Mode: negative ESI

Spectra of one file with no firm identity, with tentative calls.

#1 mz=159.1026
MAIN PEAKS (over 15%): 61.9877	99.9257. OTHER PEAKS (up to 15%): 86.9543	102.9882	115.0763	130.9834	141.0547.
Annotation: Ion formula C8H15O3-; adduct and structure open. Some main peaks are unassigned, so the spectrum may be mixed.

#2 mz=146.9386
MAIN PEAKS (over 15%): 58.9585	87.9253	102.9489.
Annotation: Likely inorganic or metal-containing ion.

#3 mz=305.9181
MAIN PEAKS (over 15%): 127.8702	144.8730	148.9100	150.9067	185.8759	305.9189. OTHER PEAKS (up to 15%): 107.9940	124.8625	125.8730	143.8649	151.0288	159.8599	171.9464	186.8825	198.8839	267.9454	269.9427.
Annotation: Likely inorganic or metal-containing ion.

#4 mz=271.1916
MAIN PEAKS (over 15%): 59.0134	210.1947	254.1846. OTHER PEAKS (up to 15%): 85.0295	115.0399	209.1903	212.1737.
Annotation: Ion formula probably C15H27O4-. Some main peaks are unassigned, so the spectrum may be mixed.

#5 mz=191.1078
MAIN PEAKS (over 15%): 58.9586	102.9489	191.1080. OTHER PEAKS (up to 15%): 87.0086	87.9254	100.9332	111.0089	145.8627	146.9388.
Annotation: Ion formula probably C12H15O2-. Some main peaks are unassigned, so the spectrum may be mixed.

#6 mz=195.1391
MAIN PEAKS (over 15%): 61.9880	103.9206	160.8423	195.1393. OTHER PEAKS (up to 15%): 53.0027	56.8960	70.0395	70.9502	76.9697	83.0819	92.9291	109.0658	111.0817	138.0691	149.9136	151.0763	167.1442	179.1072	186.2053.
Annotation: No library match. Formula: undetermined. Losses from the precursor: CO to 167.1442.

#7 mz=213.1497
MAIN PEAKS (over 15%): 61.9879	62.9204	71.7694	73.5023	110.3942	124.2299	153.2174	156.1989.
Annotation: Ion formula probably C12H21O3-. Some main peaks are unassigned, so the spectrum may be mixed.

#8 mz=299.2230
MAIN PEAKS (over 15%): 59.0134 [C2H3O2-]	185.0067	299.2223 [C17H31O4- precursor]. OTHER PEAKS (up to 15%): 75.0082	184.0153	186.0154	237.2211	253.2173.
Annotation: Likely formula C17H32O4 ([M-H]-, ion C17H31O4-).
Candidates for C17H32O4 [M-H]-, with the chance of each: 4,6-diethyl-3,6-dihydroxy-8-methyldodec-4-enoic acid, CCCCC(C)CC(O)(C=C(CC)C(O)CC(=O)O)CC: 0.05 | 3-acetyloxypentadecanoic acid, CCCCCCCCCCCCC(CC(=O)O)OC(C)=O: 0.03 | 3-acetyloxy-13-methyltetradecanoic acid, CC(=O)OC(CCCCCCCCCC(C)C)CC(=O)O: 0.03 | not listed: 0.89

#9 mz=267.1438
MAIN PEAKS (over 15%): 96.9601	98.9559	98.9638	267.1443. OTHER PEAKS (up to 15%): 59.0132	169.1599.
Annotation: Likely inorganic or metal-containing ion.

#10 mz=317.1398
MAIN PEAKS (over 15%): 229.1599 [C16H21O- (C2O4 lost)]. OTHER PEAKS (up to 15%): 59.0134 [C2H3O2-]	273.1498 [C17H21O3- (CO2 lost)]	317.1385 [C18H21O5- precursor].
Annotation: Likely formula C18H22O5 ([M-H]-, ion C18H21O5-).

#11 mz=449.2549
MAIN PEAKS (over 15%): 75.0085 [C2H3O3-]	85.0294 [C4H5O2-]	113.0245 [C5H5O3-]	449.2549 [C25H37O7- precursor]. OTHER PEAKS (up to 15%): 55.0183	57.0341 [C3H5O-]	59.0133 [C2H3O2-]	71.0135 [C3H3O2-]	72.9928 [C2HO3-]	73.0291	87.0085	95.0137 [C5H3O2-]	112.0161	116.0114	129.0192	157.0146	431.2463.
Annotation: Tentatively CC12C=CCC1C1CCC3CC(OC4OC(C(=O)O)C(O)C(O)C4O)CCC3(C)C1CC2 or a related isomer (C25H38O7, [M-H]-).
Candidates for C25H38O7 [M-H]-, with the chance of each: CC12C=CCC1C1CCC3CC(OC4OC(C(=O)O)C(O)C(O)C4O)CCC3(C)C1CC2: 0.40 | not listed: 0.60

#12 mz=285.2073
MAIN PEAKS (over 15%): 59.0134 [C2H3O2-]. OTHER PEAKS (up to 15%): 83.0497 [C5H7O-]	87.9994	214.9800.
Annotation: Likely formula C16H30O4 ([M-H]-, ion C16H29O4-).

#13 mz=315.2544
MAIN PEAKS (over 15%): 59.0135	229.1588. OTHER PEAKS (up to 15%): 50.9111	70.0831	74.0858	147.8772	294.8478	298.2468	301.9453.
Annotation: Ion formula probably C18H35O4-. Some main peaks are unassigned, so the spectrum may be mixed.

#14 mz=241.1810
MAIN PEAKS (over 15%): 59.0133 [C2H3O2- (C12H22O lost)]	99.0087 [C4H3O3- (C10H22 lost)]	103.9203	149.9134	241.1813 [C14H25O3- precursor]. OTHER PEAKS (up to 15%): 61.9878	83.0500 [C5H7O- (C9H18O2 lost)]	83.8929	115.0401 [C5H7O3- (C9H18 lost)]	129.0556 [C6H9O3- (C8H16 lost)]	139.1735	141.1284 [C9H17O- (C5H8O2 lost)]	195.9063	197.0974	197.1544 [C12H21O2- (C2H4O lost)]	197.1906 [C13H25O- (CO2 lost)]	213.9171	223.1712.
Annotation: Ion formula probably C14H25O3-.

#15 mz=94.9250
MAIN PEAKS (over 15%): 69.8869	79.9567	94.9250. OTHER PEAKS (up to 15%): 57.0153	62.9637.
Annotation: Likely inorganic or metal-containing ion.

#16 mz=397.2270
MAIN PEAKS (over 15%): 96.9601 [HO4S-]	397.2273 [C18H37O7S- precursor]. OTHER PEAKS (up to 15%): 79.9570	122.9752 [C2H3O4S-]	312.1727.
Annotation: Tentatively 2-[2-(2-dodecoxyethoxy)ethoxy]ethyl hydrogen sulfate, CCCCCCCCCCCCOCCOCCOCCOS(=O)(=O)O or a related isomer (C18H38O7S, [M-H]-). Likely class: Organic sulfuric acids and derivatives.
Candidates for C18H38O7S [M-H]-, with the chance of each: 2-[2-(2-dodecoxyethoxy)ethoxy]ethyl hydrogen sulfate, CCCCCCCCCCCCOCCOCCOCCOS(=O)(=O)O: 0.59 | not listed: 0.41

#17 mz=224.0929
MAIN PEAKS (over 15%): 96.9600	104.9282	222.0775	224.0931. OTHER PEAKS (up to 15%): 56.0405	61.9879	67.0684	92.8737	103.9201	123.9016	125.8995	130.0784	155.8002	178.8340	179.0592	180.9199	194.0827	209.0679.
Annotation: Ion formula probably C11H14NO4-.

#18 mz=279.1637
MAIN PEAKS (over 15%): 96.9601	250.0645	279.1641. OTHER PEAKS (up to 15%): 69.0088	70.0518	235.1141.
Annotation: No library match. Candidate ion formulas, none certain: C13H27O4S-, score 0.29.

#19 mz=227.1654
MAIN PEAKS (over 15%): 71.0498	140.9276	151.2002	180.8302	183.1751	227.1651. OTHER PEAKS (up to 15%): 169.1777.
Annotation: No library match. Candidate ion formulas, none certain: C13H23O3-, score 0.52. The first would be C13H24O3 as [M-H]-. If C13H23O3-: fragment formulas: 183.1751 C12H23O-, 71.0498 C4H7O-. Losses from the precursor: CO2 to 183.1751.

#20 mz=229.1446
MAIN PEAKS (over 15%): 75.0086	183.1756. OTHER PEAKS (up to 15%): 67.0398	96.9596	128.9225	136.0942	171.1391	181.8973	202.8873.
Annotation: Ion formula probably C12H21O4-. Some main peaks are unassigned, so the spectrum may be mixed.

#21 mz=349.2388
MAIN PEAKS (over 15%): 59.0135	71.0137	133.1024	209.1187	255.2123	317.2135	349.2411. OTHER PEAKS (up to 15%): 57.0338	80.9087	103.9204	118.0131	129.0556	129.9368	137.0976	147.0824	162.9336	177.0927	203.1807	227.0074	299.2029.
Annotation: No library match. Formula: undetermined. Losses from the precursor: CH4O to 317.2135, C6H10O4 to 203.1807.

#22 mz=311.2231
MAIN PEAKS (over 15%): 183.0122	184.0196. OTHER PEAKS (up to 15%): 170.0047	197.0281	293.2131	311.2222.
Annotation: Ion formula C18H31O4-; adduct and structure open.
